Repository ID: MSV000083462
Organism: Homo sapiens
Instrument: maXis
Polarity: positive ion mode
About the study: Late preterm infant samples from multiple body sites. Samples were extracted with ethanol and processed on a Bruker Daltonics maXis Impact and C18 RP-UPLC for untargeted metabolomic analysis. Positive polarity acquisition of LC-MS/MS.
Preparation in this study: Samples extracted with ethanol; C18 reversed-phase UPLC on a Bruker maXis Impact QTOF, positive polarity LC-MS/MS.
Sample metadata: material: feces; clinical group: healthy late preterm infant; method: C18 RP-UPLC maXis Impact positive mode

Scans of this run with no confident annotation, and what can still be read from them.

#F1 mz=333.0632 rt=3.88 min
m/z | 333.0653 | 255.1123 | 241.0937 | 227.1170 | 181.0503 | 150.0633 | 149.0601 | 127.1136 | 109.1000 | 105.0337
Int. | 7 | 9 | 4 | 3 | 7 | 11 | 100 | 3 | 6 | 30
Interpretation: Likely Sulfadimethoxine, COc1cc(NS(=O)(=O)c2ccc(N)cc2)nc(OC)n1 (C12H14N4O4S, [M+Na]+). Class: Benzene and substituted derivatives. Another ion of the same compound would help confirm this. (p = 0.74).
Peak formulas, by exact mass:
105.0337 C7H5O+
149.0601 C9H9O2+ loss of C3H5N4NaO2S
333.0653 C12H14N4NaO4S+ precursor

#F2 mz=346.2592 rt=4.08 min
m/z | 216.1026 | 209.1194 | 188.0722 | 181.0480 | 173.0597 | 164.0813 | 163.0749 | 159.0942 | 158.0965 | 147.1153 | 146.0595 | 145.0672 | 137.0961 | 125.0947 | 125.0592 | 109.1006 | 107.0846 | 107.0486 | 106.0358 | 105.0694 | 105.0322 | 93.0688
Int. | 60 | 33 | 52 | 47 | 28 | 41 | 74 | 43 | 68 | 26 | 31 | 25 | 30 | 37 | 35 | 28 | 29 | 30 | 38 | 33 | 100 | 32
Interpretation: Ion C18H36NO5+, likely [M+H]+ of C18H35NO5; structure open. A better scan would help confirm this. (p = 0.75).
Peak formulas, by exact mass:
93.0688 C7H9+
105.0322 C7H5O+
105.0694 C8H9+
107.0486 C7H7O+
107.0846 C8H11+
109.1006 C8H13+
125.0592 C7H9O2+
125.0947 C8H13O+
137.0961 C9H13O+
146.0595 C9H8NO+
147.1153 C11H15+ loss of C7H21NO5
158.0965 C11H12N+ loss of C7H24O5
163.0749 C10H11O2+ loss of C8H25NO3

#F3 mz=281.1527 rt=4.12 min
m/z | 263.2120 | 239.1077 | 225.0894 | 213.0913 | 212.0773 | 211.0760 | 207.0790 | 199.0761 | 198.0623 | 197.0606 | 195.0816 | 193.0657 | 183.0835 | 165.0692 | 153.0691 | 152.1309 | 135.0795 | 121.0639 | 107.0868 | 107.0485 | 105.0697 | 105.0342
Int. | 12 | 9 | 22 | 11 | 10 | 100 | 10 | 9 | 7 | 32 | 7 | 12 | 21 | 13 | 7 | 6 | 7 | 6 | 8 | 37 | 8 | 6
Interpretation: Ion C19H21O2+, likely [M+H]+ of C19H20O2; structure open. (p = 0.75).
Peak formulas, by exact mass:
105.0342 C7H5O+ loss of C12H16O
105.0697 C8H9+ loss of C11H12O2
107.0485 C7H7O+ loss of C12H14O
107.0868 C8H11+ loss of C11H10O2
121.0639 C8H9O+ loss of C11H12O
135.0795 C9H11O+ loss of C10H10O
153.0691 C12H9+ loss of C7H12O2
165.0692 C13H9+ loss of C6H12O2
193.0657 C14H9O+ loss of C5H12O
195.0816 C14H11O+ loss of C5H10O
197.0606 C13H9O2+ loss of C6H12
199.0761 C13H11O2+ loss of C6H10
207.0790 C15H11O+ loss of C4H10O
211.0760 C14H11O2+ loss of C5H10
213.0913 C14H13O2+ loss of C5H8
225.0894 C15H13O2+ loss of C4H8
239.1077 C16H15O2+ loss of C3H6
Ranked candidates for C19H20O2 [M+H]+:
Oc1ccc2cc1-c1cc(ccc1O)CCCC=CCC2 (in silico) (0.07)
Oc1ccc2cc1Oc1ccc(cc1)CCCC=CCC2 (0.04)
none of these (0.89)

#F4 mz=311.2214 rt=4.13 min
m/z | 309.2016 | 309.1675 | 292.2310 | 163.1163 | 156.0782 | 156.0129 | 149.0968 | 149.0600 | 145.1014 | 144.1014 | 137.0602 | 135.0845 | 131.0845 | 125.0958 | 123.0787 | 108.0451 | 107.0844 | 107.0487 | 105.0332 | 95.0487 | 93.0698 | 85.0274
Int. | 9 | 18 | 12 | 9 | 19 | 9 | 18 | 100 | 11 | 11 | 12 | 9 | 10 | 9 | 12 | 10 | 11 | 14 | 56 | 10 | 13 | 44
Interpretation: Best ion formula, uncertain: C18H31O4+. (p = 0.56).
Peak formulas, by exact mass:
85.0274 C4H5O2+
93.0698 C7H9+
95.0487 C6H7O+
105.0332 C7H5O+
107.0487 C7H7O+
107.0844 C8H11+
125.0958 C8H13O+ loss of C10H18O3
131.0845 C10H11+ loss of C8H20O4
137.0602 C8H9O2+ loss of C10H22O2
145.1014 C11H13+ loss of C7H18O4
149.0600 C9H9O2+ loss of C9H22O2
149.0968 C10H13O+ loss of C8H18O3

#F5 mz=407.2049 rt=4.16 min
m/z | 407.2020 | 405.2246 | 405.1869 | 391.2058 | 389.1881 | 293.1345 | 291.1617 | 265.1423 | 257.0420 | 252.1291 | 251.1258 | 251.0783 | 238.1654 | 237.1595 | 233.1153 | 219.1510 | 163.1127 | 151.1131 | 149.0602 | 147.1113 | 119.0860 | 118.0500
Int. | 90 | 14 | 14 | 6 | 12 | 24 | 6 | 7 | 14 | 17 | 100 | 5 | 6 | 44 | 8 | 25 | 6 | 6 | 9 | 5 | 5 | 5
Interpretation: Best ion formula, uncertain: C22H31O7+. A better scan would help confirm this.

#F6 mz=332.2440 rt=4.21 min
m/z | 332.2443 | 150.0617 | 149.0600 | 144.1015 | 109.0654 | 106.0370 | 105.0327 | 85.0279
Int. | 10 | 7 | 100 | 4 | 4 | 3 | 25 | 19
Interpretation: Composition C17H34NO5+; not identified further. A better scan would help confirm this. (p = 0.98).
Peak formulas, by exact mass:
85.0279 C4H5O2+
105.0327 C7H5O+
149.0600 C9H9O2+ loss of C8H25NO3
332.2443 C17H34NO5+ precursor

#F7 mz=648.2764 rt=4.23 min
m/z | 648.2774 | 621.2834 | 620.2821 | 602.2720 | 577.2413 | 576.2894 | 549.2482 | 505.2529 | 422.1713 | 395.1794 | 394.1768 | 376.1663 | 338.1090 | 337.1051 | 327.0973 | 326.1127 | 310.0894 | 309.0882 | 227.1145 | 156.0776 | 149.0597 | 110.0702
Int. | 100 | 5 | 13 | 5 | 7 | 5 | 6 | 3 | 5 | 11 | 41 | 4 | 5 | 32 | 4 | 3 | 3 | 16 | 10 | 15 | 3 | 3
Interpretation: Mass differences fit CO to 620.2821, CH2O2 to 602.2720. Formula candidates: C31H42N3O12+ (96% of fragment height).

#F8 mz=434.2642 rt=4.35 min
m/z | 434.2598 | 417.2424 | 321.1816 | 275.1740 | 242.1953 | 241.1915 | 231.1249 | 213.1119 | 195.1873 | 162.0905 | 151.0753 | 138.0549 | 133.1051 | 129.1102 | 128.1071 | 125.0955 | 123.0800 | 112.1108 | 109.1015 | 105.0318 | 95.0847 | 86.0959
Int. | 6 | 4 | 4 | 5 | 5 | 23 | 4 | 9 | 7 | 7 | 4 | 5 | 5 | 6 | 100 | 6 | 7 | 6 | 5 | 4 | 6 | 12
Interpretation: Ion C23H36N3O5+, likely [M+H]+ of C23H35N3O5; structure open. (p = 0.80).
Peak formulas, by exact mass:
86.0959 C5H12N+
95.0847 C7H11+
109.1015 C8H13+
112.1108 C7H14N+
123.0800 C8H11O+
125.0955 C8H13O+
128.1071 C7H14NO+
138.0549 C7H8NO2+
151.0753 C9H11O2+
162.0905 C10H12NO+
195.1873 C12H23N2+
213.1119 C11H17O4+
241.1915 C13H25N2O2+ loss of C10H11NO3
275.1740 C16H23N2O2+ loss of C7H13NO3
417.2424 C23H33N2O5+ loss of NH3

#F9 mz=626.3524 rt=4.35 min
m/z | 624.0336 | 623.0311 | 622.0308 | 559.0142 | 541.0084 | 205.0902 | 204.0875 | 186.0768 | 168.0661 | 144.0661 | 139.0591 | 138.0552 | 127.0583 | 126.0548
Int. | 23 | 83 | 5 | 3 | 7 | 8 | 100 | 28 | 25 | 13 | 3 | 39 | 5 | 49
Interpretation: Ion C32H52NO11+, likely [M+H]+ of C32H51NO11; structure open. A better scan would help confirm this. (p = 0.76).
Peak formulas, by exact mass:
126.0548 C6H8NO2+
138.0552 C7H8NO2+
144.0661 C6H10NO3+
168.0661 C8H10NO3+
186.0768 C8H12NO4+
204.0875 C8H14NO5+
Ranked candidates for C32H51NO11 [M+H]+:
Glycochenodeoxycholic acid 3-glucuronide, CC(CCC(=O)NCC(=O)O)C1CCC2C3C(O)CC4CC(OC5OC(C(=O)O)C(O)C(O)C5O)CCC4(C)C3CCC12C (0.19)
CC(CCC(=O)NCC(=O)O)C1CCC2C3CCC4CC(OC5OC(C(=O)O)C(O)C(O)C5O)CCC4(C)C3CC(O)C12C (in silico) (0.08)
none of these (0.73)

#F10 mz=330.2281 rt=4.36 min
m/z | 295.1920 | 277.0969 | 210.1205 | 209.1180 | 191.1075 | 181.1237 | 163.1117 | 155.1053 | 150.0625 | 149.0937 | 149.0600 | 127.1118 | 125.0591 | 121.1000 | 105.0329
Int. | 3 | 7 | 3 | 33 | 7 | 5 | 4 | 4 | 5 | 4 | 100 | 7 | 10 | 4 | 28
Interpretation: Ion C17H32NO5+, likely [M+NH4]+ of C17H28O5; structure open. A better scan would help confirm this. (p = 0.76).
Peak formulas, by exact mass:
105.0329 C7H5O+
125.0591 C7H9O2+
127.1118 C8H15O+
149.0600 C9H9O2+ loss of C8H23NO3
181.1237 C11H17O2+ loss of C6H15NO3

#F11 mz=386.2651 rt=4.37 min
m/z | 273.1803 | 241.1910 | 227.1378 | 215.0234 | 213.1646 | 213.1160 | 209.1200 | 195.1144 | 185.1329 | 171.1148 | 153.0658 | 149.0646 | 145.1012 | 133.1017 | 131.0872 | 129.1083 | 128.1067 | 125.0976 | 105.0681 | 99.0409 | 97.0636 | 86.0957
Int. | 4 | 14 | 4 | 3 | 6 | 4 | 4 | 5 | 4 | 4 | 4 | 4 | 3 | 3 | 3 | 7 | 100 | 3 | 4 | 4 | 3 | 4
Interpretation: Best ion formula, uncertain: C19H36N3O5+. A better scan would help confirm this. (p = 0.73).
Peak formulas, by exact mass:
86.0957 C5H12N+
128.1067 C7H14NO+
153.0658 C7H9N2O2+
195.1144 C10H15N2O2+ loss of C9H21NO3
213.1646 C16H21+ loss of C3H15N3O5
241.1910 C13H25N2O2+ loss of C6H11NO3

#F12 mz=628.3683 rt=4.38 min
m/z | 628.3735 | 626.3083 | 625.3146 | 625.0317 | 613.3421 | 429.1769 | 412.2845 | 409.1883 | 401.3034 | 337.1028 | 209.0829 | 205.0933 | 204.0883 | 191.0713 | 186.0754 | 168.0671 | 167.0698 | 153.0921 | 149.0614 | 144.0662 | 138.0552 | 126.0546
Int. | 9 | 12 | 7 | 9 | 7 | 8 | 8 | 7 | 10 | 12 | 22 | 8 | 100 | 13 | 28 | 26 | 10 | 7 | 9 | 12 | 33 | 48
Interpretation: Ion C32H54NO11+, likely [M+H]+ of C32H53NO11; structure open. A better scan would help confirm this. (p = 0.89).
Peak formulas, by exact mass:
126.0546 C6H8NO2+
138.0552 C7H8NO2+
144.0662 C6H10NO3+
149.0614 C9H9O2+
153.0921 C9H13O2+
167.0698 C9H11O3+
168.0671 C8H10NO3+
186.0754 C8H12NO4+
191.0713 C11H11O3+
204.0883 C8H14NO5+
209.0829 C11H13O4+
401.3034 C26H41O3+
409.1883 C21H29O8+
429.1769 C20H29O10+ loss of C12H25NO
628.3735 C32H54NO11+ precursor

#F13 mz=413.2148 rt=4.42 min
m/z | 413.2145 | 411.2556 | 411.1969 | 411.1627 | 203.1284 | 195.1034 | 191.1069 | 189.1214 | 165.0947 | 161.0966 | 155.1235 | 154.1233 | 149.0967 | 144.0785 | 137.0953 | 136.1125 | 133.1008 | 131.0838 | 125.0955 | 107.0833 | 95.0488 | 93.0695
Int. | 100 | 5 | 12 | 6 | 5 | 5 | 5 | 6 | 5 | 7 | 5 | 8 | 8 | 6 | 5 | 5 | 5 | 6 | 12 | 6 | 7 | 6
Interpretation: Best ion formula, uncertain: C20H33N2O5S+. A better scan would help confirm this. (p = 0.73).
Peak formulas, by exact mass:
93.0695 C7H9+
95.0488 C6H7O+
107.0833 C3H11N2O2+
125.0955 C8H13O+
133.1008 C10H13+
136.1125 C9H14N+
137.0953 C9H13O+
149.0967 C10H13O+
154.1233 C9H16NO+
161.0966 C11H13O+
165.0947 C7H17O2S+
191.1069 C12H15O2+
203.1284 C10H19O4+
413.2145 C20H33N2O5S+ precursor

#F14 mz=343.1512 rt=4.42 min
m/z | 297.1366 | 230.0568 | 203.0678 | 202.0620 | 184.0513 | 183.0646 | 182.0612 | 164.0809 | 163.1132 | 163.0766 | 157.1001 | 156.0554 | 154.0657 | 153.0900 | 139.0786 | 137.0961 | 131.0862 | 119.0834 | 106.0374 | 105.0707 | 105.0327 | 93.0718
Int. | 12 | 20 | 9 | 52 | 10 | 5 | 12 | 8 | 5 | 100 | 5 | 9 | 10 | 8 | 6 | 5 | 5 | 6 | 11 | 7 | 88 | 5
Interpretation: Likely Di(propylene glycol) dibenzoate, CC(COCC(C)OC(=O)c1ccccc1)OC(=O)c1ccccc1 or a close isomer (C20H22O5, [M+H]+). A better scan would help confirm this. (p = 0.71).
Peak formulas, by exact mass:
105.0327 C7H5O+
105.0707 C8H9+
131.0862 C10H11+
137.0961 C9H13O+
153.0900 C9H13O2+ loss of C11H10O3
157.1001 C12H13+ loss of C8H10O5
163.0766 C10H11O2+ loss of C10H12O3
163.1132 C11H15O+ loss of C9H8O4
Ranked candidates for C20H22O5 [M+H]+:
Di(propylene glycol) dibenzoate, CC(COCC(C)OC(=O)c1ccccc1)OC(=O)c1ccccc1 (0.35)
2-(2-benzoyloxypropoxy)propyl benzoate, CC(COC(=O)c1ccccc1)OCC(C)OC(=O)c1ccccc1 (0.18)
3-(3-benzoyloxypropoxy)propyl benzoate, O=C(OCCCOCCCOC(=O)c1ccccc1)c1ccccc1 (0.10)
2-(1-benzoyloxypropan-2-yloxy)propyl benzoate, CC(COC(=O)c1ccccc1)OC(C)COC(=O)c1ccccc1 (0.04)
none of these (0.33)

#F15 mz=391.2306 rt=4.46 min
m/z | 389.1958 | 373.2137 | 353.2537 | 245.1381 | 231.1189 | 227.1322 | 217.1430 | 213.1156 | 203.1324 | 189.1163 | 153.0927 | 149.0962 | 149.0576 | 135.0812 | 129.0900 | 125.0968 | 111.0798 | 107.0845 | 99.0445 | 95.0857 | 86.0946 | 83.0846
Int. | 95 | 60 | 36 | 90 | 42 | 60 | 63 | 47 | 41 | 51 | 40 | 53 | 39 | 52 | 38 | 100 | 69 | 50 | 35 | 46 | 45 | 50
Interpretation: Fragments with one fitting formula: 83.0846 C6H11+.

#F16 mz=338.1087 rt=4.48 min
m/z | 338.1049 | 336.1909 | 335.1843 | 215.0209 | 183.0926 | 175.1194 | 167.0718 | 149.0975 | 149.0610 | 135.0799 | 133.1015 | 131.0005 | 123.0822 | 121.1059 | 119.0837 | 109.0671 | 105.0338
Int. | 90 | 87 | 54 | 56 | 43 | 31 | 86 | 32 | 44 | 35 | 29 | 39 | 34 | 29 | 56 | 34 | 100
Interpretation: Tentatively Diethylene glycol dibenzoate, O=C(OCCOCCOC(=O)c1ccccc1)c1ccccc1 (C18H18O5, [M+Na]+). The selected precursor is its M+1 isotope peak. (p = 0.67)

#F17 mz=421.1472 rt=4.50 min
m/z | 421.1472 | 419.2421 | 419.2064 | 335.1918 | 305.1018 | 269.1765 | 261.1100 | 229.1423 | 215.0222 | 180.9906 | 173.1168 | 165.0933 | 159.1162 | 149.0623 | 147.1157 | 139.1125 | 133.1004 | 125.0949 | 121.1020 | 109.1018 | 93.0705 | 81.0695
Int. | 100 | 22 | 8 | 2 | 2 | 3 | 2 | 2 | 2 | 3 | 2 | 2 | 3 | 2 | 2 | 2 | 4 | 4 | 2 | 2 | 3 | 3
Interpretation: Best ion formula, uncertain: C19H26NaO9+. A better scan would help confirm this.

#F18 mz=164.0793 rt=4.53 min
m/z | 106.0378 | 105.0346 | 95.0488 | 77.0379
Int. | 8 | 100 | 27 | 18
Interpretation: Composition C10H11O2+; not identified further. The selected precursor is its M+1 isotope peak. (p = 0.97)

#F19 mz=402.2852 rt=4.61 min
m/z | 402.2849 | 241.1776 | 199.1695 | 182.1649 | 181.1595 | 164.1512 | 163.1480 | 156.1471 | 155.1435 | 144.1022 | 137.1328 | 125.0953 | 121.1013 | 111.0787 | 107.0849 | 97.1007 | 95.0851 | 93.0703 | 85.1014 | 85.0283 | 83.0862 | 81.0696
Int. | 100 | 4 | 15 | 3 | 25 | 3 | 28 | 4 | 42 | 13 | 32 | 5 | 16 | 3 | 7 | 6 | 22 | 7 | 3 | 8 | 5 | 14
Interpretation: Ion C21H40NO6+, likely [M+H]+ of C21H39NO6; structure open. (p = 0.88).
Peak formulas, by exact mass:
81.0696 C6H9+
83.0862 C6H11+
85.0283 C4H5O2+
85.1014 C6H13+
93.0703 C7H9+
95.0851 C7H11+
97.1007 C7H13+
107.0849 C8H11+
121.1013 C9H13+
125.0953 C8H13O+
137.1328 C10H17+
144.1022 C7H14NO2+
155.1435 C10H19O+
163.1480 C12H19+
181.1595 C12H21O+
199.1695 C12H23O2+
241.1776 C14H25O3+ loss of C7H15NO3
402.2849 C21H40NO6+ precursor

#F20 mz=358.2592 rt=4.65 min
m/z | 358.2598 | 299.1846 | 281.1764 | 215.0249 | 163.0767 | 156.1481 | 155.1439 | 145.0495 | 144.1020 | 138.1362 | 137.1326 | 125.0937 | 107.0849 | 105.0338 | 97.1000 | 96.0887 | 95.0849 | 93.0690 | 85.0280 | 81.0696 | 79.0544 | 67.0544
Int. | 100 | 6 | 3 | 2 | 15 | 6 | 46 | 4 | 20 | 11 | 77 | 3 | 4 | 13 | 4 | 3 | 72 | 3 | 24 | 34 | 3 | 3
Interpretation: Ion C19H36NO5+, likely [M+H]+ of C19H35NO5; structure open. (p = 0.77).
Peak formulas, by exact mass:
81.0696 C6H9+
85.0280 C4H5O2+
95.0849 C7H11+
97.1000 C7H13+
105.0338 C7H5O+
107.0849 C8H11+
137.1326 C10H17+
144.1020 C7H14NO2+
145.0495 C6H9O4+
155.1439 C10H19O+
163.0767 C10H11O2+ loss of C9H25NO3
299.1846 C16H27O5+ loss of C3H9N
358.2598 C19H36NO5+ precursor

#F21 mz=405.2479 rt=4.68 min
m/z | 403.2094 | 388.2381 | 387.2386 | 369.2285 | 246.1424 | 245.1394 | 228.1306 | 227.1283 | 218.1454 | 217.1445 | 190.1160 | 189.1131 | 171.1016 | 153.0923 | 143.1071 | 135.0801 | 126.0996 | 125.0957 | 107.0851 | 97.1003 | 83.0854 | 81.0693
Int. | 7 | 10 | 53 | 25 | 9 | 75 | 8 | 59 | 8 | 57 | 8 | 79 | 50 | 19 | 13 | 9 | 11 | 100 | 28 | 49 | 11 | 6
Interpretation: Best ion formula, uncertain: C20H37O8+.
Peak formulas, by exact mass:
81.0693 C6H9+
83.0854 C6H11+
97.1003 C7H13+
107.0851 C8H11+
125.0957 C8H13O+
135.0801 C9H11O+
143.1071 C8H15O2+
153.0923 C9H13O2+
171.1016 C9H15O3+
189.1131 C9H17O4+
217.1445 C11H21O4+ loss of C9H16O4
227.1283 C12H19O4+ loss of C8H18O4
245.1394 C12H21O5+ loss of C8H16O3
369.2285 C20H33O6+ loss of 2 H2O
387.2386 C20H35O7+ loss of H2O

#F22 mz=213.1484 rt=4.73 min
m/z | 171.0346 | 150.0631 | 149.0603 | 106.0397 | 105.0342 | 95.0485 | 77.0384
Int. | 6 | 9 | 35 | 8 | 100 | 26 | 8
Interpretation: Composition C12H21O3+; not identified further. A better scan would help confirm this. (p = 0.97).
Peak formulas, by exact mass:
77.0384 C6H5+ loss of C6H16O3
95.0485 C6H7O+ loss of C6H14O2
105.0342 C7H5O+ loss of C5H16O2
